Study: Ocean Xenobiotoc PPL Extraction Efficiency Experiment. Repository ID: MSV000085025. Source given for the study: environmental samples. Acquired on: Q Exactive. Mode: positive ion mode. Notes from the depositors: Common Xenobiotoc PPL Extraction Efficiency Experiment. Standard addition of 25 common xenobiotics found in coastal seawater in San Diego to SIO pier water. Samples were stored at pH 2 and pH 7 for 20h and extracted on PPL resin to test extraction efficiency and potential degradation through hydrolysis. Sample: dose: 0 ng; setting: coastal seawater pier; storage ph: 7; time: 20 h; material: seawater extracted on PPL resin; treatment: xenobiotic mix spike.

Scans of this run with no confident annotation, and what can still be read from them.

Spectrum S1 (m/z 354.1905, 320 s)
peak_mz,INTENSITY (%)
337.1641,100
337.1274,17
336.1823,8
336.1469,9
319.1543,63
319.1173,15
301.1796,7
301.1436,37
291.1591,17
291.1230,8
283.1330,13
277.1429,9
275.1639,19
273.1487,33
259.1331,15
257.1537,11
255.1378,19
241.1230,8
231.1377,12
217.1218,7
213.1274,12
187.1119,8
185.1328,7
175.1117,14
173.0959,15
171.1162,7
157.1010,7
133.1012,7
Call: Ion C18H28NO6+, likely [M+NH4]+ of C18H24O6; structure open.
Fragment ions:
- 157.1010: C12H13+ loss of C6H15NO6
- 173.0959: C12H13O+ loss of C6H15NO5
- 175.1117: C12H15O+ loss of C6H13NO5
- 185.1328: C14H17+ loss of C4H11NO6
- 187.1119: C13H15O+ loss of C5H13NO5
- 213.1274: C15H17O+ loss of C3H11NO5
- 231.1377: C15H19O2+ loss of C3H9NO4
- 241.1230: C16H17O2+ loss of C2H11NO4
- 255.1378: C17H19O2+ loss of CH9NO4
- 257.1537: C17H21O2+ loss of CH7NO4
- 259.1331: C16H19O3+ loss of C2H9NO3
- 273.1487: C17H21O3+ loss of CH7NO3
- 275.1639: C17H23O3+ loss of CH5NO3
- 283.1330: C18H19O3+ loss of H9NO3
- 291.1230: C16H19O5+ loss of C2H9NO
- 291.1591: C17H23O4+ loss of CH5NO2
- 301.1436: C18H21O4+ loss of 2 H2O + NH3
- 319.1543: C18H23O5+ loss of H2O + NH3
- 336.1823: C18H26NO5+ loss of H2O

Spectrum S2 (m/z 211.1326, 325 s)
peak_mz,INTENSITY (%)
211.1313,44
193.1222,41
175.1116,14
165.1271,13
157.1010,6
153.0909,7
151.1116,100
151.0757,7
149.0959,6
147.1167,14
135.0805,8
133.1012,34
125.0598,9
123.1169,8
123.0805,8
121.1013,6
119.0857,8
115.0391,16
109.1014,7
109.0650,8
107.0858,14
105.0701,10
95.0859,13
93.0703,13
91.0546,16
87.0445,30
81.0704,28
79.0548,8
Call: Tentatively Jasmonic acid, CCC=CCC1C(=O)CCC1CC(=O)O or a related isomer (C12H18O3, [M+H]+).
Structure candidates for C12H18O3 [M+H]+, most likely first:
- Jasmonic acid, CCC=CCC1C(=O)CCC1CC(=O)O 40%
- not listed 60%
Fragment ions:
- 79.0548: C6H7+ loss of C6H12O3
- 81.0704: C6H9+ loss of C6H10O3
- 87.0445: C4H7O2+ loss of C8H12O
- 91.0546: C7H7+ loss of C5H12O3
- 93.0703: C7H9+ loss of C5H10O3
- 95.0859: C7H11+ loss of C5H8O3
- 105.0701: C8H9+ loss of C4H10O3
- 107.0858: C8H11+ loss of C4H8O3
- 109.0650: C7H9O+ loss of C5H10O2
- 109.1014: C8H13+ loss of C4H6O3
- 115.0391: C5H7O3+ loss of C7H12
- 119.0857: C9H11+ loss of C3H8O3
- 123.1169: C9H15+ loss of C3H4O3
- 125.0598: C7H9O2+ loss of C5H10O
- 135.0805: C9H11O+ loss of C3H8O2
- 147.1167: C11H15+ loss of CH2O2 + H2O
- 149.0959: C10H13O+ loss of C2H6O2
- 151.0757: C9H11O2+ loss of C3H8O
- 151.1116: C10H15O+ loss of C2H4O2
- 153.0909: C9H13O2+ loss of C3H6O
- 157.1010: C12H13+ loss of 3 H2O
- 165.1271: C11H17O+ loss of CH2O2
- 175.1116: C12H15O+ loss of 2 H2O
- 193.1222: C12H17O2+ loss of H2O
- 211.1313: C12H19O3+ (precursor)

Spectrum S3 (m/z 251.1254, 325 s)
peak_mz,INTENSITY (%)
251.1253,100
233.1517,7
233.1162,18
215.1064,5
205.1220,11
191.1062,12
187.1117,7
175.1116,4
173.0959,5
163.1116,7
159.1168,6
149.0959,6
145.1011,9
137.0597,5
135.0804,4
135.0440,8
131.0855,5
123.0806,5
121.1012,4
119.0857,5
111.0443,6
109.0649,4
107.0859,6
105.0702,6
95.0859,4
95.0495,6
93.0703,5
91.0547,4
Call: Ion C12H20NaO4+, likely [M+Na]+ of C12H20O4; structure open.
Fragment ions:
- 91.0547: C7H7+ loss of C5H13NaO4
- 93.0703: C7H9+ loss of C5H11NaO4
- 95.0495: C6H7O+ loss of C6H13NaO3
- 95.0859: C7H11+ loss of C5H9NaO4
- 105.0702: C8H9+ loss of C4H11NaO4
- 107.0859: C8H11+ loss of C4H9NaO4
- 109.0649: C7H9O+ loss of C5H11NaO3
- 111.0443: C6H7O2+ loss of C6H13NaO2
- 119.0857: C9H11+ loss of C3H9NaO4
- 131.0855: C10H11+ loss of C2H9NaO4
- 135.0440: C8H7O2+ loss of C4H13NaO2
- 135.0804: C9H11O+ loss of C3H9NaO3
- 137.0597: C8H9O2+ loss of C4H11NaO2
- 145.1011: C11H13+ loss of CH7NaO4
- 149.0959: C10H13O+ loss of C2H7NaO3
- 159.1168: C12H15+ loss of H5NaO4
- 163.1116: C11H15O+ loss of CH5NaO3
- 173.0959: C12H13O+ loss of H7NaO3
- 175.1116: C12H15O+ loss of H5NaO3
- 191.1062: C12H15O2+ loss of H5NaO2
- 233.1162: C12H18NaO3+ loss of H2O
- 251.1253: C12H20NaO4+ (precursor)

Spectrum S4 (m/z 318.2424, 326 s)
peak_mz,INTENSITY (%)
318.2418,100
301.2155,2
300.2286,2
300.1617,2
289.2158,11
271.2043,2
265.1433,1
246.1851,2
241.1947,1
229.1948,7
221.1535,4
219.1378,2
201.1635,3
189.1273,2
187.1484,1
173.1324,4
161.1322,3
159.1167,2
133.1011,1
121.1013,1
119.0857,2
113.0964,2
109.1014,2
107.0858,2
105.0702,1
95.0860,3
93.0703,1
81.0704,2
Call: Ion C20H32NO2+, likely [M+H]+ of C20H31NO2; structure open.
Fragment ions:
- 81.0704: C6H9+
- 93.0703: C7H9+
- 95.0860: C7H11+
- 105.0702: C8H9+
- 107.0858: C8H11+
- 109.1014: C8H13+
- 113.0964: C7H13O+
- 119.0857: C9H11+ loss of C11H21NO2
- 159.1167: C12H15+ loss of C8H17NO2
- 161.1322: C12H17+ loss of C8H15NO2
- 173.1324: C13H17+ loss of C7H15NO2
- 187.1484: C14H19+ loss of C6H13NO2
- 189.1273: C13H17O+ loss of C7H15NO
- 201.1635: C15H21+ loss of C5H11NO2
- 219.1378: C14H19O2+ loss of C6H13N
- 221.1535: C14H21O2+ loss of C6H11N
- 229.1948: C17H25+ loss of C3H7NO2
- 241.1947: C18H25+ loss of C2H7NO2
- 246.1851: C16H24NO+ loss of C4H8O
- 318.2418: C20H32NO2+ (precursor)

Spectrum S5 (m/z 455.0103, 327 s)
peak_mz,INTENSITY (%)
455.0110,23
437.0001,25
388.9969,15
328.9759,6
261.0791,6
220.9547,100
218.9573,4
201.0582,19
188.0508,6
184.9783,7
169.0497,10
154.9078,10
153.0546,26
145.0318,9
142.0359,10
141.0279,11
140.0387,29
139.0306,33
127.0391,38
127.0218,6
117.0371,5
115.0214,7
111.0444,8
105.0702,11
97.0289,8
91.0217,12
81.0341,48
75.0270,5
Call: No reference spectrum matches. Formula: undetermined. Mass differences fit H2O to 437.0001. Fragments with one fitting formula: 169.0497 C8H9O4+, 153.0546 C8H9O3+, 127.0391 C6H7O3+, 111.0444 C6H7O2+, 105.0702 C8H9+, 97.0289 C5H5O2+, 81.0341 C5H5O+.

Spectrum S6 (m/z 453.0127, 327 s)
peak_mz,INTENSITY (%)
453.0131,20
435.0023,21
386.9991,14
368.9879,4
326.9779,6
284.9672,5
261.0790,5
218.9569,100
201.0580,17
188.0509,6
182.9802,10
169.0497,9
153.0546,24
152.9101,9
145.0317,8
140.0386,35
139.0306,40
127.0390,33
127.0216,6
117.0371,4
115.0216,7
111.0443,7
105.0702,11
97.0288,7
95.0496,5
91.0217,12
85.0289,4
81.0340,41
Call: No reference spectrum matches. Formula: undetermined. Fragments with one fitting formula: 153.0546 C8H9O3+, 127.0390 C6H7O3+, 111.0443 C6H7O2+, 105.0702 C8H9+, 97.0288 C5H5O2+, 95.0496 C6H7O+, 81.0340 C5H5O+.

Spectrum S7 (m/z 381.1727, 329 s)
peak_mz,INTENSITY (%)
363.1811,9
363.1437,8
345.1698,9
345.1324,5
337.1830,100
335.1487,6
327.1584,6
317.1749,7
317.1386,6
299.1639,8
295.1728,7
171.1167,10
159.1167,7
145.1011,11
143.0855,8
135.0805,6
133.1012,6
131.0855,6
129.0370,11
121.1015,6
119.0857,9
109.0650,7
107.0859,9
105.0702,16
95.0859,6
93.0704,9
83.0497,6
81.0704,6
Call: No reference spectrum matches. Ranked ion formulas (unconfirmed): C20H29O5S+, score 0.74. Under C20H29O5S+: main product ions: 345.1698 C20H25O5+, 337.1830 C19H29O3S+, 317.1749 C19H25O4+, 317.1386 C18H21O5+, 299.1639 C19H23O3+, 295.1728 C17H27O2S+, 171.1167 C13H15+, 159.1167 C12H15+, 145.1011 C11H13+, 143.0855 C11H11+, 135.0805 C9H11O+, 131.0855 C10H11+, 129.0370 C6H9OS+, 119.0857 C9H11+, 109.0650 C7H9O+, 107.0859 C8H11+, 105.0702 C8H9+, 95.0859 C7H11+, 93.0704 C7H9+, 83.0497 C5H7O+, 81.0704 C6H9+. Mass differences fit CO2 to 337.1830.

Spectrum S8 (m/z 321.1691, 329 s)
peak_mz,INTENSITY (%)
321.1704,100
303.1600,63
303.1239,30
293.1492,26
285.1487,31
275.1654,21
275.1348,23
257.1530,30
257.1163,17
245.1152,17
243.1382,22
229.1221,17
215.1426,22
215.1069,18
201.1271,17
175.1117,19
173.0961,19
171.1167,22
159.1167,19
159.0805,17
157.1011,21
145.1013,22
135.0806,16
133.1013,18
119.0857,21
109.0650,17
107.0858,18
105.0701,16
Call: Ion C18H25O5+, likely [M+H]+ of C18H24O5; structure open.
Fragment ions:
- 105.0701: C8H9+
- 107.0858: C8H11+
- 109.0650: C7H9O+
- 119.0857: C9H11+
- 135.0806: C9H11O+ loss of C9H14O4
- 145.1013: C11H13+ loss of C7H12O5
- 157.1011: C12H13+ loss of C6H12O5
- 159.0805: C11H11O+ loss of C7H14O4
- 159.1167: C12H15+ loss of C6H10O5
- 171.1167: C13H15+ loss of C5H10O5
- 173.0961: C12H13O+ loss of C6H12O4
- 175.1117: C12H15O+ loss of C6H10O4
- 201.1271: C14H17O+ loss of C4H8O4
- 215.1069: C14H15O2+ loss of C4H10O3
- 215.1426: C15H19O+ loss of C3H6O4
- 229.1221: C15H17O2+ loss of C3H8O3
- 243.1382: C16H19O2+ loss of C2H6O3
- 275.1654: C17H23O3+ loss of CH2O2
- 285.1487: C18H21O3+ loss of 2 H2O
- 303.1600: C18H23O4+ loss of H2O
- 321.1704: C18H25O5+ (precursor)

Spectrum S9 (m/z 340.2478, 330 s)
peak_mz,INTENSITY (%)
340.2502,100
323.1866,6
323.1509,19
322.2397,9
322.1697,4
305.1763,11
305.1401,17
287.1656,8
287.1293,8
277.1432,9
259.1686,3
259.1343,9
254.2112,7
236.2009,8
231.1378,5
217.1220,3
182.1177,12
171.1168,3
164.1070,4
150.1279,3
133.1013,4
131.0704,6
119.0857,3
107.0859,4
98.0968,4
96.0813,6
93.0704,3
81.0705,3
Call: Ion formula probably C19H34NO4+. The call may need more than this one scan.

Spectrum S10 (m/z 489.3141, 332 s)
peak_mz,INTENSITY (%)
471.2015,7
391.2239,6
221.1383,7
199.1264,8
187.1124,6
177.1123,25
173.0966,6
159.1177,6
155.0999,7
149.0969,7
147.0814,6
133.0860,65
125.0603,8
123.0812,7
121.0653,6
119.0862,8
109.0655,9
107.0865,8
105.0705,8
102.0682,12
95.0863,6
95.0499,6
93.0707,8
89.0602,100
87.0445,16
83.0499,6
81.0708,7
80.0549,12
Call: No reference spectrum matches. Formula: undetermined. Fragments with one fitting formula: 149.0969 C10H13O+, 125.0603 C7H9O2+, 121.0653 C8H9O+, 119.0862 C9H11+, 109.0655 C7H9O+, 105.0705 C8H9+, 95.0499 C6H7O+, 89.0602 C4H9O2+, 87.0445 C4H7O2+.

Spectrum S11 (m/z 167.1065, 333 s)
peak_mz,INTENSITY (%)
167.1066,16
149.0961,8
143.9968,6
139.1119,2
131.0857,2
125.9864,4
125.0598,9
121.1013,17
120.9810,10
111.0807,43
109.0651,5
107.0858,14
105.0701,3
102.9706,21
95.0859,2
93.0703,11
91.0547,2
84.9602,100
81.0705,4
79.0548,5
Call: Composition C10H15O2+; not identified further. Much of the strong signal is not assigned to this ion.

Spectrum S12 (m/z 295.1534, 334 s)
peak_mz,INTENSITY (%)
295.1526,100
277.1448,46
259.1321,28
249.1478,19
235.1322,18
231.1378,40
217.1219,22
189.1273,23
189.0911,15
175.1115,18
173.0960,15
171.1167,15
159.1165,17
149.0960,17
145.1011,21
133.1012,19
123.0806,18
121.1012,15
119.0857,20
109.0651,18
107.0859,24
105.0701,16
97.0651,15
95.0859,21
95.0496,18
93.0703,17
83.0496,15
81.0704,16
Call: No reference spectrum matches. Formula: undetermined. Mass differences fit H2O to 277.1448, 2 H2O to 259.1321, CH2O2 to 249.1478, CH2O2 + H2O to 231.1378. Fragments with one fitting formula: 173.0960 C12H13O+, 171.1167 C13H15+, 149.0960 C10H13O+, 145.1011 C11H13+, 119.0857 C9H11+, 109.0651 C7H9O+, 107.0859 C8H11+, 105.0701 C8H9+, 97.0651 C6H9O+, 95.0859 C7H11+, 95.0496 C6H7O+, 93.0703 C7H9+, 83.0496 C5H7O+, 81.0704 C6H9+.

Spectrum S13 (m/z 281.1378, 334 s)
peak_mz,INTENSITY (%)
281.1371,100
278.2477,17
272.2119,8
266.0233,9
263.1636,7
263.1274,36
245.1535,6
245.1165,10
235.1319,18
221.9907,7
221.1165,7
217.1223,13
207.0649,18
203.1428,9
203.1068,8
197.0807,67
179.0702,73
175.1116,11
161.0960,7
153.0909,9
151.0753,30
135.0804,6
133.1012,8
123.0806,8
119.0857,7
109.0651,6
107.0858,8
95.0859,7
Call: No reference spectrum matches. Ranked ion formulas (unconfirmed): C15H21O5+, score 0.93. If right, neutral C15H20O5, [M+H]+. Under C15H21O5+: peaks explained: 263.1274 C15H19O4+, 217.1223 C14H17O2+, 207.0649 C11H11O4+, 203.1428 C14H19O+, 203.1068 C13H15O2+, 197.0807 C10H13O4+, 179.0702 C10H11O3+, 175.1116 C12H15O+, 161.0960 C11H13O+, 153.0909 C9H13O2+, 151.0753 C9H11O2+, 135.0804 C9H11O+, 119.0857 C9H11+, 109.0651 C7H9O+, 107.0858 C8H11+, 95.0859 C7H11+. Mass differences fit H2O to 263.1274, 2 H2O to 245.1165, CH2O2 + H2O to 217.1223.

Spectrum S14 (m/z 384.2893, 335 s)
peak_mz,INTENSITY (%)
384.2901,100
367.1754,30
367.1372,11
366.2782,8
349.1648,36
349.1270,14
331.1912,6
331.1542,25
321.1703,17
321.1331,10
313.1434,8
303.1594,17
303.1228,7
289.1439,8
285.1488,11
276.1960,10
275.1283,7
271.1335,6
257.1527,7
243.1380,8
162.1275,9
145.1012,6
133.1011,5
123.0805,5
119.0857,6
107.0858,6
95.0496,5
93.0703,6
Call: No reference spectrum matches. Formula: undetermined. Fragments with one fitting formula: 145.1012 C11H13+, 119.0857 C9H11+, 107.0858 C8H11+, 95.0496 C6H7O+, 93.0703 C7H9+.

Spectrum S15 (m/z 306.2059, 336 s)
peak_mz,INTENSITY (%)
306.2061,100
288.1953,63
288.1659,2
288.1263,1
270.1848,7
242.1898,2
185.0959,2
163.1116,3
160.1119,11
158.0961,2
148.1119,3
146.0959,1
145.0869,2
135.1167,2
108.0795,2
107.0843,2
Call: Ion C18H28NO3+, likely [M+H]+ of C18H27NO3; structure open.
